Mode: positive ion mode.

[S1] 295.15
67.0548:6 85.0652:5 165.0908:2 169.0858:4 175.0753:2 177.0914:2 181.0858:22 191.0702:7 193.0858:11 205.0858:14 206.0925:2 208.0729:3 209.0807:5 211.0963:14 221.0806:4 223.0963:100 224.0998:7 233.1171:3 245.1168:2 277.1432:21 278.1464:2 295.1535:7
Low-mass fragments fit 85.0652 C5H9O+, 67.0548 C5H7+. RT = 256 s

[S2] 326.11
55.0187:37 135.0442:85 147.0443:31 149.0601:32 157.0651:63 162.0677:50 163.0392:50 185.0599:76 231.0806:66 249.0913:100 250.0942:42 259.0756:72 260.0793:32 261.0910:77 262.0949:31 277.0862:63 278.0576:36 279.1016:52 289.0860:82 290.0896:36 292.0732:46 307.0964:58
Likely formula C19H16O5 ([M+H]+, ion C19H17O5+). The selected precursor is its M+1 isotope peak. RT = 258 s

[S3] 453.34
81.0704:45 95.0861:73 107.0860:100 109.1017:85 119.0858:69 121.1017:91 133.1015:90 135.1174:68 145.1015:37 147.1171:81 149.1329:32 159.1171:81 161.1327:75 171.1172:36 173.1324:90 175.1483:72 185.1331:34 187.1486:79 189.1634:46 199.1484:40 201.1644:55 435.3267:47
Low-mass fragments fit 173.1324 C13H17+, 171.1172 C13H15+, 161.1327 C12H17+, 159.1171 C12H15+, 149.1329 C11H17+, 147.1171 C11H15+, 145.1015 C11H13+, 135.1174 C10H15+, 133.1015 C10H13+, 121.1017 C9H13+, 119.0858 C9H11+, 109.1017 C8H13+, 107.0860 C8H11+, 95.0861 C7H11+, 81.0704 C6H9+. RT = 259 s

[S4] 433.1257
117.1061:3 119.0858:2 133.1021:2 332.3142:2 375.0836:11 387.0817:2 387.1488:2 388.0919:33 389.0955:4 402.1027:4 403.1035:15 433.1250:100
Low-mass fragments fit 133.1021 C10H13+, 119.0858 C9H11+. RT = 264 s

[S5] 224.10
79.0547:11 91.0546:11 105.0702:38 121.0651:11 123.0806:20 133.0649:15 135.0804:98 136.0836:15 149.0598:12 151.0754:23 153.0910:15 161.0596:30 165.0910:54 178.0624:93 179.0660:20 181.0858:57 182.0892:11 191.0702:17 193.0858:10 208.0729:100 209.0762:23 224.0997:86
Composition C12H15O4+; not identified further. The selected precursor is its M+1 isotope peak. RT = 264 s

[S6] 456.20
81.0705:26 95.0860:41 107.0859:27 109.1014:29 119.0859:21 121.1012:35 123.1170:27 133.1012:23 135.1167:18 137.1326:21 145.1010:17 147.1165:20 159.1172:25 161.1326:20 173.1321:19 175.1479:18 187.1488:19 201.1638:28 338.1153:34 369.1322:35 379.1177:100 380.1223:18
Low-mass fragments fit 161.1326 C12H17+, 159.1172 C12H15+, 147.1165 C11H15+, 145.1010 C11H13+, 137.1326 C10H17+, 135.1167 C10H15+, 133.1012 C10H13+, 123.1170 C9H15+, 121.1012 C9H13+, 119.0859 C9H11+, 109.1014 C8H13+, 107.0859 C8H11+, 95.0860 C7H11+, 81.0705 C6H9+. RT = 264 s

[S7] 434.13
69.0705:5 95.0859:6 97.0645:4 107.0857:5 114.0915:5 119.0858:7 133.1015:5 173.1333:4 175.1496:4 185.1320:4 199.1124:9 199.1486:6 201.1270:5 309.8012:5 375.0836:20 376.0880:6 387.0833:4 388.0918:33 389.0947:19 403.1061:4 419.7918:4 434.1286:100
Ion formula probably C23H22NaO7+. The selected precursor is its M+1 isotope peak. RT = 265 s

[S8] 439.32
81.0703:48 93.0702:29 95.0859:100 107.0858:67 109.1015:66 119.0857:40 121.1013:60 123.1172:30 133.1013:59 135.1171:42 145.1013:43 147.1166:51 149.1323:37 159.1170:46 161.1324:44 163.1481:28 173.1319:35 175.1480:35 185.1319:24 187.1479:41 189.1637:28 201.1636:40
Low-mass fragments fit 163.1481 C12H19+, 161.1324 C12H17+, 159.1170 C12H15+, 149.1323 C11H17+, 147.1166 C11H15+, 145.1013 C11H13+, 135.1171 C10H15+, 133.1013 C10H13+, 123.1172 C9H15+, 121.1013 C9H13+, 119.0857 C9H11+, 109.1015 C8H13+, 107.0858 C8H11+, 95.0859 C7H11+, 93.0702 C7H9+, 81.0703 C6H9+. RT = 270 s

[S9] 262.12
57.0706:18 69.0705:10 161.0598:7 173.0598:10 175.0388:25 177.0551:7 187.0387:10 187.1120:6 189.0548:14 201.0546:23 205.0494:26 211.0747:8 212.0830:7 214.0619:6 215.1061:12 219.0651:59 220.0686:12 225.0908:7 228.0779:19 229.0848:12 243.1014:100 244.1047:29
Low-mass fragments fit 69.0705 C5H9+, 57.0706 C4H9+. RT = 272 s

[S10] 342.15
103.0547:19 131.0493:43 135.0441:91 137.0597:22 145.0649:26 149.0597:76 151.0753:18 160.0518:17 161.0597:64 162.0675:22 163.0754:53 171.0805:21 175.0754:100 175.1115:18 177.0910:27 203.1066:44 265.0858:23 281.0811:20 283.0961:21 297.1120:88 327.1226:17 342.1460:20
Low-mass fragments fit 103.0547 C8H7+. RT = 272 s

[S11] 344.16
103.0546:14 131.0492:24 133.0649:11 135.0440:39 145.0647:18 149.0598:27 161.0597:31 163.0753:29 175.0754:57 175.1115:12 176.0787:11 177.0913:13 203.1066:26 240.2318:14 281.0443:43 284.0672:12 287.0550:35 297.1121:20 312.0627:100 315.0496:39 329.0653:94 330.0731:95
Low-mass fragments fit 103.0546 C8H7+. RT = 272 s

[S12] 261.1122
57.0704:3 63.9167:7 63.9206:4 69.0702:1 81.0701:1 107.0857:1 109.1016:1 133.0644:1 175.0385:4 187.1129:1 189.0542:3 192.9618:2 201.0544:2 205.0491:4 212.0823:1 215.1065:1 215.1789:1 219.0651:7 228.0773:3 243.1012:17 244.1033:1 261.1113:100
Low-mass fragments fit 109.1016 C8H13+, 107.0857 C8H11+, 81.0701 C6H9+, 69.0702 C5H9+, 57.0704 C4H9+. RT = 273 s

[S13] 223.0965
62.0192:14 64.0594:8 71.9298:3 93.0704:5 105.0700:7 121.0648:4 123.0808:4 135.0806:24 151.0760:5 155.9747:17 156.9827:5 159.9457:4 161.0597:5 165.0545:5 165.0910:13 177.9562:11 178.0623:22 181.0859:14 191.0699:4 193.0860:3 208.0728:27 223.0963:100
Low-mass fragments fit 151.0760 C9H11O2+, 135.0806 C9H11O+, 123.0808 C8H11O+, 121.0648 C8H9O+, 105.0700 C8H9+, 93.0704 C7H9+. RT = 277 s

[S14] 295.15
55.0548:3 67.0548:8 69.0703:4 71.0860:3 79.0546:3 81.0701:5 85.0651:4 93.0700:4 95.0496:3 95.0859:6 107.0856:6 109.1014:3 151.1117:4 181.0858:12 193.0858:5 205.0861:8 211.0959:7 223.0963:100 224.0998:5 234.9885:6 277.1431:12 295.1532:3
Low-mass fragments fit 107.0856 C8H11+, 95.0859 C7H11+, 67.0548 C5H7+. RT = 278 s

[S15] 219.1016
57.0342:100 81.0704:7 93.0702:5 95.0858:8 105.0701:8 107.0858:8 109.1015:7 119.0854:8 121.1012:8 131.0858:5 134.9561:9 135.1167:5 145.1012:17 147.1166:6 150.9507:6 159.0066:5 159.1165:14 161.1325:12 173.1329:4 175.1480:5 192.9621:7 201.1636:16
Low-mass fragments fit 159.1165 C12H15+, 147.1166 C11H15+, 145.1012 C11H13+, 131.0858 C10H11+, 121.1012 C9H13+, 119.0854 C9H11+, 109.1015 C8H13+, 107.0858 C8H11+, 105.0701 C8H9+, 95.0858 C7H11+, 81.0704 C6H9+, 57.0342 C3H5O+. RT = 280 s

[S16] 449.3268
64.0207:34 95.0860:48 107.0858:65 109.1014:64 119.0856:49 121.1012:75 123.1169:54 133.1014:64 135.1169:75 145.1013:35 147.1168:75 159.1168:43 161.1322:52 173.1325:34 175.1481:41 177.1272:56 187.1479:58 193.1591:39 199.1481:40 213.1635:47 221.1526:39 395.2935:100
Low-mass fragments fit 173.1325 C13H17+, 161.1322 C12H17+, 159.1168 C12H15+, 147.1168 C11H15+, 145.1013 C11H13+, 135.1169 C10H15+, 133.1014 C10H13+, 123.1169 C9H15+, 121.1012 C9H13+, 119.0856 C9H11+, 109.1014 C8H13+, 107.0858 C8H11+, 95.0860 C7H11+. RT = 283 s

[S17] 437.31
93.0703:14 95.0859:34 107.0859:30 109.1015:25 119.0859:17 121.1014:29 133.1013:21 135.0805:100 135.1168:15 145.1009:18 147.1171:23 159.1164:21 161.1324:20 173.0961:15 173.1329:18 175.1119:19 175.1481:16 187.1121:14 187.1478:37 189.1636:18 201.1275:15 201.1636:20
Low-mass fragments fit 173.1329 C13H17+, 161.1324 C12H17+, 147.1171 C11H15+, 145.1009 C11H13+, 135.1168 C10H15+, 135.0805 C9H11O+, 133.1013 C10H13+, 121.1014 C9H13+, 119.0859 C9H11+, 109.1015 C8H13+, 107.0859 C8H11+, 95.0859 C7H11+, 93.0703 C7H9+. RT = 284 s

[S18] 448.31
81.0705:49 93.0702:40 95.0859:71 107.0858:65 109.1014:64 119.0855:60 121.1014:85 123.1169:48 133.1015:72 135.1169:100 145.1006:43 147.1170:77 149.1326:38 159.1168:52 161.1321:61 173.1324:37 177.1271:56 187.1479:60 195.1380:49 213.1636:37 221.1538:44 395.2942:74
Low-mass fragments fit 173.1324 C13H17+, 159.1168 C12H15+, 149.1326 C11H17+, 147.1170 C11H15+, 135.1169 C10H15+, 133.1015 C10H13+, 123.1169 C9H15+, 121.1014 C9H13+, 119.0855 C9H11+, 109.1014 C8H13+, 107.0858 C8H11+, 95.0859 C7H11+, 93.0702 C7H9+, 81.0705 C6H9+. RT = 284 s

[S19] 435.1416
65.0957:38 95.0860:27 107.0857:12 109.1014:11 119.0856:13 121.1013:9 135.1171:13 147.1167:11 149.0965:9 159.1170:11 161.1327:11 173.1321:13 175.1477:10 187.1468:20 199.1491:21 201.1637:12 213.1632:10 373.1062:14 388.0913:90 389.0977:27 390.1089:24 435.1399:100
Low-mass fragments fit 173.1321 C13H17+, 161.1327 C12H17+, 159.1170 C12H15+, 149.0965 C10H13O+, 147.1167 C11H15+, 135.1171 C10H15+, 121.1013 C9H13+, 119.0856 C9H11+, 109.1014 C8H13+, 107.0857 C8H11+, 95.0860 C7H11+. RT = 286 s

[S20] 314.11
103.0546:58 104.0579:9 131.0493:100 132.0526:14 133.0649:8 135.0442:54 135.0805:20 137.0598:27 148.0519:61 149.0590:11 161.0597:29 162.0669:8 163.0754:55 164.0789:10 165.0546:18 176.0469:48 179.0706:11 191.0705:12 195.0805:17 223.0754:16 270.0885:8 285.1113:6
Likely formula C18H16O5 ([M+H]+, ion C18H17O5+). The selected precursor is its M+1 isotope peak. RT = 288 s

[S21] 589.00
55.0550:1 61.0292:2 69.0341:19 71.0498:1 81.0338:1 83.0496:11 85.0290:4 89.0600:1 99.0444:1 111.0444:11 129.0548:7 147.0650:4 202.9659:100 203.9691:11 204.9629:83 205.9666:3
Low-mass fragments fit 129.0548 C6H9O3+, 111.0444 C6H7O2+, 83.0496 C5H7O+, 69.0341 C4H5O+. RT = 294 s

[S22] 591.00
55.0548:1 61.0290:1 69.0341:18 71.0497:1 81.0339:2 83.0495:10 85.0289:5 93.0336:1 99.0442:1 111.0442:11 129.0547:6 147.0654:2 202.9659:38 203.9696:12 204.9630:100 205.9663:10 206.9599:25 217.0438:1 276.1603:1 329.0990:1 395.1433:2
Low-mass fragments fit 129.0547 C6H9O3+, 111.0442 C6H7O2+, 83.0495 C5H7O+, 69.0341 C4H5O+. RT = 294 s

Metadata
Organism: Euphorbiaceae
Mass spectrometer: Q-Exactive Plus
Preparation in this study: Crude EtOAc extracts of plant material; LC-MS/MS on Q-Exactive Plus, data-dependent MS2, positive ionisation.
Material: plant crude extract
Method: Q-Exactive Plus, ddMS2, positive mode
Extract: ethyl acetate
Setting: New Caledonia
Dataset: New Caledonian Euphorbiaceae part2
